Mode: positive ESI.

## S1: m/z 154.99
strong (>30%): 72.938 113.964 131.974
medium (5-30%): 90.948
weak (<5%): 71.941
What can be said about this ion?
Likely inorganic or metal-containing ion. It comes off at 347 s.

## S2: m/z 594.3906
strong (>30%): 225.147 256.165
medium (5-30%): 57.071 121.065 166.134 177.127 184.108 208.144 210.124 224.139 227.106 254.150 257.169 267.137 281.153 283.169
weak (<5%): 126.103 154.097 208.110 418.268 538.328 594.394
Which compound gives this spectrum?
Low-mass fragments fit 166.134 C9H16N3+, 121.065 C8H9O+, 57.071 C4H9+. It comes off at 350 s.

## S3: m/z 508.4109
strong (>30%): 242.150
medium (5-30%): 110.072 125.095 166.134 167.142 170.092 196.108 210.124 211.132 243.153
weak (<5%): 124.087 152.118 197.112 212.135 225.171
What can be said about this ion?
Low-mass fragments fit 170.092 C7H12N3O2+, 166.134 C9H16N3+. It comes off at 346 s.

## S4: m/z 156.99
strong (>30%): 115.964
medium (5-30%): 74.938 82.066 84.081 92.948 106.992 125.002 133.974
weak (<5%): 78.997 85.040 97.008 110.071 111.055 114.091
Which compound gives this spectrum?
Likely inorganic or metal-containing ion. This scan alone may not settle the call. It comes off at 349 s.

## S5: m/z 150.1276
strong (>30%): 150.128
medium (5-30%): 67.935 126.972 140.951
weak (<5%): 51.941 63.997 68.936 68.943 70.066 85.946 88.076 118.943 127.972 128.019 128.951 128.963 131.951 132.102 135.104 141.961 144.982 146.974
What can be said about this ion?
Low-mass fragments fit 70.066 C4H8N+. It comes off at 346 s.

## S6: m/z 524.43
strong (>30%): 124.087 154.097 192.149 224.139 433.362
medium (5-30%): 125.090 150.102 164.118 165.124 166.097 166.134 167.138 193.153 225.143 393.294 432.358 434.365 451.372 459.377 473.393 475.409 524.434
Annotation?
Low-mass fragments fit 166.134 C9H16N3+, 166.097 C8H12N3O+, 165.124 C6H17N2O3+, 164.118 C9H14N3+, 154.097 C7H12N3O+, 150.102 C8H12N3+, 124.087 C6H10N3+. It comes off at 348 s.

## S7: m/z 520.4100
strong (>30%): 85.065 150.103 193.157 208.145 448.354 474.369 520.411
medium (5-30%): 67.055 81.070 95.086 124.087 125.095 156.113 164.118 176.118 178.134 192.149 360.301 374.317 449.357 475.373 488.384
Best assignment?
Low-mass fragments fit 164.118 C9H14N3+, 156.113 C7H14N3O+, 150.103 C8H12N3+, 124.087 C6H10N3+, 95.086 C7H11+, 85.065 C5H9O+, 81.070 C6H9+, 67.055 C5H7+. It comes off at 346 s.

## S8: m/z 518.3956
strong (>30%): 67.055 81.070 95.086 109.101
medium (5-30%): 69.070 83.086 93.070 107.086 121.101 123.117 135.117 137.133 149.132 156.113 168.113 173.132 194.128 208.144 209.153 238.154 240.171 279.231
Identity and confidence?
Low-mass fragments fit 173.132 C13H17+, 168.113 C8H14N3O+, 156.113 C7H14N3O+, 149.132 C11H17+, 137.133 C10H17+, 135.117 C10H15+, 123.117 C9H15+, 121.101 C9H13+, 109.101 C8H13+, 107.086 C8H11+, 95.086 C7H11+, 93.070 C7H9+, 83.086 C6H11+, 81.070 C6H9+, 69.070 C5H9+, 67.055 C5H7+. It comes off at 346 s.

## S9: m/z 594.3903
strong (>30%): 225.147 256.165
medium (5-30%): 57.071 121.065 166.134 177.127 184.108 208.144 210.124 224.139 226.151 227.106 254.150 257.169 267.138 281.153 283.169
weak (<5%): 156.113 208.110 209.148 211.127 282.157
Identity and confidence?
Low-mass fragments fit 166.134 C9H16N3+, 121.065 C8H9O+, 57.071 C4H9+. It comes off at 350 s.

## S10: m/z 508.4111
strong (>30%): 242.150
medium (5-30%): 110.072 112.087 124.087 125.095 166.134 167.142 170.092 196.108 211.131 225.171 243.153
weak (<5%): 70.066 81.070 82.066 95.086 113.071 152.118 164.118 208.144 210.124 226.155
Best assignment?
Low-mass fragments fit 170.092 C7H12N3O2+, 166.134 C9H16N3+, 124.087 C6H10N3+, 112.087 C5H10N3+. It comes off at 350 s.

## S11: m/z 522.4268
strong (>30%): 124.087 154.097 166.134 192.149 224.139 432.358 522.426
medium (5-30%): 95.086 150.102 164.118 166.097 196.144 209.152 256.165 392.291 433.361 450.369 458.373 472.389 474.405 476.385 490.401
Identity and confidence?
Low-mass fragments fit 166.134 C9H16N3+, 166.097 C8H12N3O+, 164.118 C9H14N3+, 154.097 C7H12N3O+, 150.102 C8H12N3+, 124.087 C6H10N3+, 95.086 C7H11+. It comes off at 348 s.

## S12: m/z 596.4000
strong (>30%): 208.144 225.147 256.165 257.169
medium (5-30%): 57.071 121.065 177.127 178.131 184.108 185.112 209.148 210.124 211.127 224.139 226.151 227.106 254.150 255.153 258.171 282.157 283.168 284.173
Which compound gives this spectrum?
Low-mass fragments fit 121.065 C8H9O+, 57.071 C4H9+. It comes off at 348 s.

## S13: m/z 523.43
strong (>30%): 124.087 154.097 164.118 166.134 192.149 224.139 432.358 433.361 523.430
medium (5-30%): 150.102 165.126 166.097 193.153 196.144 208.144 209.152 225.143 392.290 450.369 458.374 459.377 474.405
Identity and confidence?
Low-mass fragments fit 166.134 C9H16N3+, 166.097 C8H12N3O+, 164.118 C9H14N3+, 154.097 C7H12N3O+, 150.102 C8H12N3+, 124.087 C6H10N3+. It comes off at 347 s.

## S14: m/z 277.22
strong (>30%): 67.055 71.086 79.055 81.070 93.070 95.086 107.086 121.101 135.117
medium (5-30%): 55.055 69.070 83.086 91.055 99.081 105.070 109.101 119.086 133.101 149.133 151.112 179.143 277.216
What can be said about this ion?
Low-mass fragments fit 71.086 C5H11+, 69.070 C5H9+, 67.055 C5H7+, 55.055 C4H7+. It comes off at 350 s.

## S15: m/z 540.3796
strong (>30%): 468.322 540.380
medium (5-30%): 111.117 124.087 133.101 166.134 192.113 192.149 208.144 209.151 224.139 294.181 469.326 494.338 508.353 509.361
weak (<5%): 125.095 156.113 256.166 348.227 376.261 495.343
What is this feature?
Low-mass fragments fit 166.134 C9H16N3+, 156.113 C7H14N3O+, 133.101 C10H13+, 124.087 C6H10N3+, 111.117 C8H15+. It comes off at 347 s.

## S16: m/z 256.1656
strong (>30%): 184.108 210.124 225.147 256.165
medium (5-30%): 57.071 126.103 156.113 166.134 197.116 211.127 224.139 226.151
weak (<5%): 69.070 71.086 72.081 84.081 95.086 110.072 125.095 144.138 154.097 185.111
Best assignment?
Low-mass fragments fit 166.134 C9H16N3+, 156.113 C7H14N3O+, 154.097 C7H12N3O+, 126.103 C6H12N3+, 72.081 C4H10N+, 71.086 C5H11+, 57.071 C4H9+. It comes off at 345 s.

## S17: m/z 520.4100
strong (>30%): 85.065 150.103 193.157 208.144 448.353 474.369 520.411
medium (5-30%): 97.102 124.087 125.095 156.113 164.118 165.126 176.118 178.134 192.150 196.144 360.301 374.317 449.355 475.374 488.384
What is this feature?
Low-mass fragments fit 164.118 C9H14N3+, 156.113 C7H14N3O+, 150.103 C8H12N3+, 124.087 C6H10N3+, 97.102 C7H13+, 85.065 C5H9O+. It comes off at 350 s.

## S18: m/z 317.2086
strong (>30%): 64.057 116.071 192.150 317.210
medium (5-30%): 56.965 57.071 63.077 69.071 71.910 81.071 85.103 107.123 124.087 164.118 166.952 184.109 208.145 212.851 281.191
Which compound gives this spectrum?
Low-mass fragments fit 164.118 C9H14N3+, 124.087 C6H10N3+, 116.071 C5H10NO2+, 81.071 C6H9+, 69.071 C5H9+, 57.071 C4H9+. It comes off at 350 s.

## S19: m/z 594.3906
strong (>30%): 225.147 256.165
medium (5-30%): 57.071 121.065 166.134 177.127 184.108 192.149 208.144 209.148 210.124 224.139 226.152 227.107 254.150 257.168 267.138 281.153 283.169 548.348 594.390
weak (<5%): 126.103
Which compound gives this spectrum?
Low-mass fragments fit 166.134 C9H16N3+, 121.065 C8H9O+, 57.071 C4H9+. It comes off at 347 s.

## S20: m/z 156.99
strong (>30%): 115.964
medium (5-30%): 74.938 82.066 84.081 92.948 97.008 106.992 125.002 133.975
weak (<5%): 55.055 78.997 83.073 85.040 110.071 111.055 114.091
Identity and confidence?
Likely inorganic or metal-containing ion. This scan alone may not settle the call. It comes off at 346 s.

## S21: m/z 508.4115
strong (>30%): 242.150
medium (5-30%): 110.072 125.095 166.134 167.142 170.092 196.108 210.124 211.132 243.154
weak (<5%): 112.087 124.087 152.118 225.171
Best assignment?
Low-mass fragments fit 170.092 C7H12N3O2+, 166.134 C9H16N3+, 110.072 C5H8N3+. It comes off at 347 s.

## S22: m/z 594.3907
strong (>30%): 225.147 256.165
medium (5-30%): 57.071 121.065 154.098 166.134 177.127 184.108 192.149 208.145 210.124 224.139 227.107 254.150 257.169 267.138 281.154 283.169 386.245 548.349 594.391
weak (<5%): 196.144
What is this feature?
Low-mass fragments fit 166.134 C9H16N3+, 154.098 C7H12N3O+, 121.065 C8H9O+, 57.071 C4H9+. It comes off at 346 s.

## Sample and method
Sample origin: Euphorbiaceae
Acquired on: Q-Exactive Plus
Preparation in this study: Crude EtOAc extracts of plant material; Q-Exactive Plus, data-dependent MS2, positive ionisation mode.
Setting: New Caledonia
Extract: ethyl acetate
Method: Q-Exactive Plus, ddMS2, positive mode
Material: plant crude extract
Data set: New Caledonian Euphorbiaceae part1
Accession: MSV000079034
